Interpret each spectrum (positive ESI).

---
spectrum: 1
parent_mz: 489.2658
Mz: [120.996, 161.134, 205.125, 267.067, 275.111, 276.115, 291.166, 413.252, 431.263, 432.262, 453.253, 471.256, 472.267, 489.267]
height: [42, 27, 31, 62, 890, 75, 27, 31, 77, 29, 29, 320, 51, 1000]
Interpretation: Assigned ions: 471.256 C22H40NaO9+, 275.111 C10H20NaO7+. Best ion formula, uncertain: C22H42NaO10+. Estimated probability 0.50. tR 238 s.

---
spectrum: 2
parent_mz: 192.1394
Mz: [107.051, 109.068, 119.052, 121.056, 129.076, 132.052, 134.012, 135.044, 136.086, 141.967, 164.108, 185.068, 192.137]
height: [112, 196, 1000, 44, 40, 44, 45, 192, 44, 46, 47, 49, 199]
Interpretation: Fragment formulas: 164.108 C10H14NO+, 107.051 C7H7O+. Composition C12H18NO+; not identified further. Much of the strong signal is not assigned to this ion. tR 266 s.

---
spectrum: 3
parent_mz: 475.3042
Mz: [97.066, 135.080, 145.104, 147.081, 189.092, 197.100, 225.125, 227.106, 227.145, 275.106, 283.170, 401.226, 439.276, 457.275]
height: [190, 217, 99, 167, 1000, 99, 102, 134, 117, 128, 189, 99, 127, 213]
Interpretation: Best ion formula, uncertain: C28H43O6+. A better scan would help confirm this. Estimated probability 0.82. tR 266 s.

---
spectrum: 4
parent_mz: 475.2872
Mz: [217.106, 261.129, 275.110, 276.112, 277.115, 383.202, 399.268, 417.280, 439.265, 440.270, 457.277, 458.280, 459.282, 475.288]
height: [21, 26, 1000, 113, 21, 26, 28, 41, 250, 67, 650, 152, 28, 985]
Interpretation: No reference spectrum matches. Ranked ion formulas (unconfirmed): C29H36FN4O+, score 0.78. Top candidate: [M+H]+ of C29H35FN4O. Losses from the precursor: H2O to 457.277. tR 236 s.

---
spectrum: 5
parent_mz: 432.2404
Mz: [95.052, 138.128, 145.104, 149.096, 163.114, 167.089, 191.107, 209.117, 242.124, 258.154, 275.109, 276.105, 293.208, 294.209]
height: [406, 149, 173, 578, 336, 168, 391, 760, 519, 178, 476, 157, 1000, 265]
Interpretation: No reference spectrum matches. No formula scored well. Small ions: 138.128 C9H16N+. tR 255 s.

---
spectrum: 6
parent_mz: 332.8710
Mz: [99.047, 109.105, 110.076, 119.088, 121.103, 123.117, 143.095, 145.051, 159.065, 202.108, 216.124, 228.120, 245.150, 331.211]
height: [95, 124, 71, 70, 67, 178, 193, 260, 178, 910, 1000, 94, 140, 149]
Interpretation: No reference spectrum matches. No formula scored well. Small ions: 123.117 C9H15+. tR 248 s.

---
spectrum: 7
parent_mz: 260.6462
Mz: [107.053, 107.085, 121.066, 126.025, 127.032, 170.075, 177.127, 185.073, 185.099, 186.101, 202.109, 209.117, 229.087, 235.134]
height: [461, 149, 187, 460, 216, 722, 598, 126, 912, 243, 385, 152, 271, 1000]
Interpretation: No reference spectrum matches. No formula scored well. tR 250 s.

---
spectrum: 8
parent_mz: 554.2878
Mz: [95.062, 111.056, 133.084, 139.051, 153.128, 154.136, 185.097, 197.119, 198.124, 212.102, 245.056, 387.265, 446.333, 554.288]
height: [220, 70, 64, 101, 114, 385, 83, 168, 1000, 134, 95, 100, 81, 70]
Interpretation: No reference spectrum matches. No formula scored well. Small ions: 153.128 C10H17O+, 111.056 C5H7N2O+. tR 259 s.

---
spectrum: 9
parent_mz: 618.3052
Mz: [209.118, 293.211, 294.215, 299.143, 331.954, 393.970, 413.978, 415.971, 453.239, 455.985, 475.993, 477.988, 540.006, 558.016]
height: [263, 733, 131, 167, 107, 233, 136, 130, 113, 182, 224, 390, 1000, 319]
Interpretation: Fragments: 453.239 C26H33N2O5+, 209.118 C12H17O3+. Ion C28H48N3O10S+, likely [M+H]+ of C28H47N3O10S; structure open. Much of the strong signal is not assigned to this ion. tR 249 s.

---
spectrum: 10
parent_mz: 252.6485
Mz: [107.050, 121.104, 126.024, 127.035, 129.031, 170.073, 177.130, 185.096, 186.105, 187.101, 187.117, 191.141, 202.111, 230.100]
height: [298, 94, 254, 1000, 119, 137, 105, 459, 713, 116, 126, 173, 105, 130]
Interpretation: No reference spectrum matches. No formula scored well. tR 243 s.

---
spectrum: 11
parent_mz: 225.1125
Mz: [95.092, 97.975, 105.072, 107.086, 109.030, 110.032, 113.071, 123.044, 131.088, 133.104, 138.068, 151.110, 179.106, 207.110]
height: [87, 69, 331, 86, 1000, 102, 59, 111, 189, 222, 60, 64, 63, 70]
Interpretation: Composition C12H17O4+; not identified further. A better scan would help confirm this. Much of the strong signal is not assigned to this ion. tR 244 s.

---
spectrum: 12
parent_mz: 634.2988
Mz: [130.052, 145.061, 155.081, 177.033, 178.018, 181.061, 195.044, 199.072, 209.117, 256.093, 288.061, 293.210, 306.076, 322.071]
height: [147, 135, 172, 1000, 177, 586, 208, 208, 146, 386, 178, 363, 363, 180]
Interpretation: Assigned ions: 293.210 C13H29N2O5+, 181.061 C8H9N2O3+. Best ion formula, uncertain: C28H48N3O11S+. Estimated probability 0.81. tR 239 s.

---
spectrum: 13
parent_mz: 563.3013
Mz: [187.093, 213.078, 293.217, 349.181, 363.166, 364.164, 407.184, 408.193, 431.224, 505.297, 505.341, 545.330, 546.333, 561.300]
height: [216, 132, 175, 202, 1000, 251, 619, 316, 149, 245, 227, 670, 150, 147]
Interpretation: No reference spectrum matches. No formula scored well. tR 263 s.

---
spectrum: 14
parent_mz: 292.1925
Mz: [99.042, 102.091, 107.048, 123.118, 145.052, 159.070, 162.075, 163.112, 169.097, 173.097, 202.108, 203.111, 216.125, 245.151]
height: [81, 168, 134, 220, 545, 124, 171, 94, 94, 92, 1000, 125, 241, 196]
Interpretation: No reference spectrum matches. No formula scored well. tR 264 s.

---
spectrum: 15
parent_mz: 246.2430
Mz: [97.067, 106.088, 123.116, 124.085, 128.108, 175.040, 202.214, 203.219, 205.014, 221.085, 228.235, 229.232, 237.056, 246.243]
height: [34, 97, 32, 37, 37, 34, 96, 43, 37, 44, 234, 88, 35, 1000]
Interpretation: Peaks explained: 128.108 C7H14NO+, 123.116 C9H15+. Ion C14H32NO2+, likely [M+H]+ of C14H31NO2; structure open. tR 256 s.

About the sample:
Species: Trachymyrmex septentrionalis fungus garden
Instrument: maXis
Method: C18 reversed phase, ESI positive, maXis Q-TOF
Extract: dichloromethane:methanol 2:1
Material: fungus garden
Project: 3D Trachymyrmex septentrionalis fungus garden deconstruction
